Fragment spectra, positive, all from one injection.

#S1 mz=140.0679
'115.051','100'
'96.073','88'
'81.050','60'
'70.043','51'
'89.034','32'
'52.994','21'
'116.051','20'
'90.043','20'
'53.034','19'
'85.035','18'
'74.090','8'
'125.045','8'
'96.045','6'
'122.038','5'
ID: Ion formula probably C5H11NNaO2+. This scan alone may not settle the call. Much of the strong signal is not assigned to this ion. It comes off at 67 s.

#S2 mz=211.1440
'70.065','100' = C4H8N+
'195.091','43'
'72.044','16' = C3H6NO+
'86.097','15' = C5H12N+
'114.095','10'
'138.126','10' = C9H16N+
'154.071','9'
'98.057','8'
'71.068','7'
'166.121','7' = C10H16NO+
'196.094','6'
'115.091','5'
'91.057','4'
'55.054','3'
ID: Tentatively Cyclo(proline-leucine), CC(C)CC1NC(=O)C2CCCN2C1=O or a related isomer (C11H18N2O2, [M+H]+). It comes off at 68 s.
Ranked candidates for C11H18N2O2 [M+H]+: Cyclo(proline-leucine), CC(C)CC1NC(=O)C2CCCN2C1=O: 58% | none of these: 42%

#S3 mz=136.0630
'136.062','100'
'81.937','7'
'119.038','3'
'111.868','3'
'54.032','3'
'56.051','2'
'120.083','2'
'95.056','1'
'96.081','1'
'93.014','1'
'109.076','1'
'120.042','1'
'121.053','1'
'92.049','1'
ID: By mass alone: 92.049 C6H6N+. No confident formula. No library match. It comes off at 68 s.

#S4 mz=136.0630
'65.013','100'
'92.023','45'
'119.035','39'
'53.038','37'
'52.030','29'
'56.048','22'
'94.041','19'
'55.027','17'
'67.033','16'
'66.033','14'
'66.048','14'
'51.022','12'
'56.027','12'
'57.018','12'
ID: By mass alone: 56.048 C3H6N+. No confident formula. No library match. It comes off at 68 s.

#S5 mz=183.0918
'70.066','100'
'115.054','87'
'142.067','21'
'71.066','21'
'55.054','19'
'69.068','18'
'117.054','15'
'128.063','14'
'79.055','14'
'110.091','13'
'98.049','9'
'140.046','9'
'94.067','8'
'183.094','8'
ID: Composition C12H11N2+; not identified further. This scan alone may not settle the call. It comes off at 69 s.

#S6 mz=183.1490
'183.148','100' = C10H19N2O+ (precursor)
'138.127','37' = C9H16N+
'70.064','35' = C4H8N+
'155.154','27' = C9H19N2+
'71.083','11'
'139.130','9'
'86.096','9' = C5H12N+
'156.154','5'
'108.042','5'
'72.068','4'
'137.985','4'
'137.068','4'
'110.094','4'
'55.052','4'
ID: Likely formula C10H18N2O ([M+H]+, ion C10H19N2O+). This scan alone may not settle the call. It comes off at 70 s.

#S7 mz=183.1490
'70.065','100' = C4H8N+
'138.125','62'
'86.097','15' = C5H12N+
'155.153','13' = C9H19N2+
'55.053','11' = C4H7+
'183.148','8' = C10H19N2O+ (precursor)
'105.068','8' = C8H9+
'144.088','8'
'71.086','7' = C5H11+
'79.052','7'
'115.050','6'
'122.109','6'
'71.068','6'
'120.078','6'
ID: Ion formula probably C10H19N2O+. This scan alone may not settle the call. It comes off at 70 s.

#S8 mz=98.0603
'70.065','100' = C4H8N+
'72.937','15'
'68.050','12' = C4H6N+
'98.059','8' = C5H8NO+ (precursor)
'72.083','6'
'55.016','3'
'71.929','2'
ID: Composition C5H8NO+; not identified further. It comes off at 70 s.
Ranked candidates: Proline, O=C(O)C1CCCN1 as [M+H-H2O]+: 30% | 5-methyl-6H-1,3-oxazine, CC1=CN=COC1 as [M+H]+: 5% | none of these: 65%

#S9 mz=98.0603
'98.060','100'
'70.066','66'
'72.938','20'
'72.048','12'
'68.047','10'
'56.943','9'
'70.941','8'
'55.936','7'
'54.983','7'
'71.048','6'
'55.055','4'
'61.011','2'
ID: Composition C5H8NO+; not identified further. This scan alone may not settle the call. It comes off at 74 s.

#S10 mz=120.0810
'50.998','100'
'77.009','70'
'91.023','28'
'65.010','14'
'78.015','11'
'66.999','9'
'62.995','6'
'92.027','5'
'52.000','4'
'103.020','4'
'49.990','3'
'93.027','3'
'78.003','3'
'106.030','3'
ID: Ion formula probably C8H10N+. This scan alone may not settle the call. Much of the strong signal is not assigned to this ion. It comes off at 77 s.

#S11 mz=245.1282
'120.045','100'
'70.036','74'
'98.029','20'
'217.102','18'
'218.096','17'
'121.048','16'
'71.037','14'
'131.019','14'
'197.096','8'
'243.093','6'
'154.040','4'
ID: Ion formula probably C14H17N2O2+. This scan alone may not settle the call. It comes off at 78 s.

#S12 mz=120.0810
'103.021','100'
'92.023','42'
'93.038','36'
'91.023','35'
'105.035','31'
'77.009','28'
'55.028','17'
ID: Ion formula probably C8H10N+. Much of the strong signal is not assigned to this ion. It comes off at 78 s.

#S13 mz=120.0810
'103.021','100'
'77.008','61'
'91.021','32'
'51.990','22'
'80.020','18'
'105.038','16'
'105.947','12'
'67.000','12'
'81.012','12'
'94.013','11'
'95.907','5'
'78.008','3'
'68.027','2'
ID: Ion formula probably C8H10N+. Much of the strong signal is not assigned to this ion. It comes off at 78 s.

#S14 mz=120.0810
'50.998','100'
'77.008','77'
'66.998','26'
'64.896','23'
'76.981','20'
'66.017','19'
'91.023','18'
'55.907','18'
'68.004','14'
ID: Ion formula probably C8H10N+. This scan alone may not settle the call. Much of the strong signal is not assigned to this ion. It comes off at 78 s.

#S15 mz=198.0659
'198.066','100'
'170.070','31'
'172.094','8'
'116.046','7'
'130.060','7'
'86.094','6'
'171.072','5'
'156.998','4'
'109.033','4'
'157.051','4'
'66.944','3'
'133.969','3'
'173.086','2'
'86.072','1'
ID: Ion formula probably C11H8N3O+. May be an in-source fragment. It comes off at 79 s.

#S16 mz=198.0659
'77.038','100' = C6H5+
'103.053','46' = C8H7+
'78.044','39'
'105.048','24'
'101.036','20'
'117.054','19'
'116.050','18' = C8H6N+
'63.019','17'
'51.023','16' = C4H3+
'128.061','16'
'55.054','16'
'128.050','14' = C9H6N+
'143.067','13'
'144.078','13'
ID: Ion formula probably C11H8N3O+. May be an in-source fragment. It comes off at 79 s.

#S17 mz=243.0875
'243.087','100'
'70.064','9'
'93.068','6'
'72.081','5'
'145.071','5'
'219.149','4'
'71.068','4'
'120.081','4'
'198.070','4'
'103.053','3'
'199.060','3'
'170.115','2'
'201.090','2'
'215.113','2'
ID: Composition C12H11N4O2+; not identified further. This scan alone may not settle the call. It comes off at 80 s.

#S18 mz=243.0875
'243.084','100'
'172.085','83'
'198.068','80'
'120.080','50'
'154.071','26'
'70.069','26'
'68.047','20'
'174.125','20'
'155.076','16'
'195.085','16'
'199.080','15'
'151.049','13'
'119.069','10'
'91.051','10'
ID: Losses from the precursor: CH3NO to 198.068, CH4S to 195.085. By mass alone: 119.069 C5H11O3+. No confident formula. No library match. It comes off at 80 s.

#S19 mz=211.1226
'211.122','100' = C14H15N2+ (precursor)
'182.082','63'
'186.092','9'
'183.088','8'
'152.060','7'
'154.070','7'
'141.106','6'
'95.086','5' = C7H11+
'91.052','4' = C7H7+
'61.008','4'
'137.032','4'
'171.077','4'
'181.075','4' = C12H9N2+
'122.087','4'
ID: Tentatively 3-Amino-9-ethylcarbazole, CCn1c2ccccc2c2cc(N)ccc21 (C14H14N2, [M+H]+). It comes off at 80 s.
Ranked candidates for C14H14N2 [M+H]+: 3-Amino-9-ethylcarbazole, CCn1c2ccccc2c2cc(N)ccc21: 53% | 1-propyl-9H-pyrido[3,4-b]indole, CCCc1nccc2c1[nH]c1ccccc12: 5% | none of these: 42%

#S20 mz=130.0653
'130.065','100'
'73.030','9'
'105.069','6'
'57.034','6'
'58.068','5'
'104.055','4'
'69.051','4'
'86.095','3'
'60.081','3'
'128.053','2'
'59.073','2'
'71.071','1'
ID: Composition C9H8N+; not identified further. This scan alone may not settle the call. It comes off at 80 s.

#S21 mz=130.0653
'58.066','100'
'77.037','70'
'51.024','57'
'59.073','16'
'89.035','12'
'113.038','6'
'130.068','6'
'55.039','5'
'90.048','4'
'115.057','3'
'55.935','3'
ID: Composition C9H8N+; not identified further. It comes off at 81 s.

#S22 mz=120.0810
'103.053','100' = C8H7+
'91.052','84'
'77.038','58' = C6H5+
'120.078','49'
'94.040','27'
'104.056','26'
'65.037','24' = C5H5+
'102.042','17'
'56.012','15'
'93.068','15' = C7H9+
'54.033','10' = C3H4N+
'55.056','9'
'67.031','7'
'92.027','7'
ID: Composition C8H10N+; not identified further. This scan alone may not settle the call. It comes off at 82 s.

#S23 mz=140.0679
'96.078','100' = C4H11NNa+
'53.000','45' = CH2NaO+
'116.047','37'
'140.067','30' = C5H11NNaO2+ (precursor)
'82.064','27' = C5H8N+
'117.072','25'
'86.059','23' = C4H8NO+
'115.038','22'
'112.116','21'
'73.028','18' = C3H5O2+
'67.043','16'
'113.044','14'
'112.083','13'
'79.918','13'
ID: Likely formula C5H11NO2 ([M+Na]+, ion C5H11NNaO2+). This scan alone may not settle the call. It comes off at 82 s.

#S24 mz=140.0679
'63.020','100'
'65.038','56' = C5H5+
'81.057','41'
'55.056','40'
'53.040','33'
'89.039','30'
'66.038','29'
'70.065','25' = C4H8N+
'115.056','24'
'58.992','22'
'65.946','14'
ID: Composition C5H11NNaO2+; not identified further. This scan alone may not settle the call. It comes off at 82 s.
Ranked candidates for C5H11NO2 [M+Na]+: VALINE, CC(C)C(N)C(=O)O: 13% | Norvaline, CCCC(N)C(=O)O: 3% | none of these: 84%

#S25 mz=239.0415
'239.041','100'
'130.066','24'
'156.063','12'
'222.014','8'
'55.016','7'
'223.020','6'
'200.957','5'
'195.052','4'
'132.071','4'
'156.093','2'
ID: Losses from the precursor: NH3 to 222.014, CO2 to 195.052. No confident formula. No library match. It comes off at 84 s.

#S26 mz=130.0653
'77.037','100' = C6H5+
'51.022','52' = C4H3+
'58.063','36'
'78.040','33'
'102.042','10'
'103.054','10' = C8H7+
'52.025','6'
'130.062','5'
'118.058','4'
'60.036','4'
'56.053','3'
'101.036','2'
'78.980','2'
'128.044','2'
ID: Composition C9H8N+; not identified further. This scan alone may not settle the call. It comes off at 85 s.

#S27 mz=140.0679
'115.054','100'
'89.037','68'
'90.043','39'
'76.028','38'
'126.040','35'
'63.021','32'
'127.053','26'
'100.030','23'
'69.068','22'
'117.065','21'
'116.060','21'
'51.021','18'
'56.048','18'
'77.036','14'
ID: Ion formula probably C5H11NNaO2+. This scan alone may not settle the call. It comes off at 85 s.

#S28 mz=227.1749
'227.175','100' = C12H23N2O2+ (precursor)
'86.096','47' = C5H12N+
'182.154','17' = C11H20NO+
'200.185','11'
'87.101','9'
'154.168','6'
'71.087','6'
'199.178','5' = C11H23N2O+
'210.047','4'
'114.090','3' = C6H12NO+
'126.093','3'
'183.155','3'
'201.183','3'
'200.982','2'
ID: Composition C12H23N2O2+; not identified further. It comes off at 87 s.
Ranked candidates: Leucylleucine, CC(C)CC(N)C(=O)NC(CC(C)C)C(=O)O as [M+H-H2O]+: 30% | Cyclo-(Leu-Ile), CCC(C)C1N=C(O)C(CC(C)C)N=C1O as [M+H]+: 7% | Cyclo(L-leucyl-leucyl), CC(C)CC1NC(=O)C(CC(C)C)NC1=O as [M+H]+: 5% | none of these: 58%

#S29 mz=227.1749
'72.043','100' = C3H6NO+
'86.095','37' = C5H12N+
'69.070','36' = C5H9+
'55.054','34' = C4H7+
'129.032','23'
'87.055','23' = C3H7N2O+
'56.047','22'
'143.076','19'
'98.097','19' = C6H12N+
'105.074','18'
'137.065','17'
'187.131','16'
'57.056','16'
'105.049','15'
ID: Likely formula C12H22N2O2 ([M+H]+, ion C12H23N2O2+). It comes off at 87 s.
Ranked candidates for C12H22N2O2 [M+H]+: Cyclo-(Leu-Ile), CCC(C)C1N=C(O)C(CC(C)C)N=C1O: 14% | 1,8-diazacyclotetradeca-7,14-diene-7,14-diol, OC1=NCCCCCC(O)=NCCCCC1: 7% | none of these: 79%

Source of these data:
Species: Antarctic bacteria
Acquired on: Agilent QTOF
Preparation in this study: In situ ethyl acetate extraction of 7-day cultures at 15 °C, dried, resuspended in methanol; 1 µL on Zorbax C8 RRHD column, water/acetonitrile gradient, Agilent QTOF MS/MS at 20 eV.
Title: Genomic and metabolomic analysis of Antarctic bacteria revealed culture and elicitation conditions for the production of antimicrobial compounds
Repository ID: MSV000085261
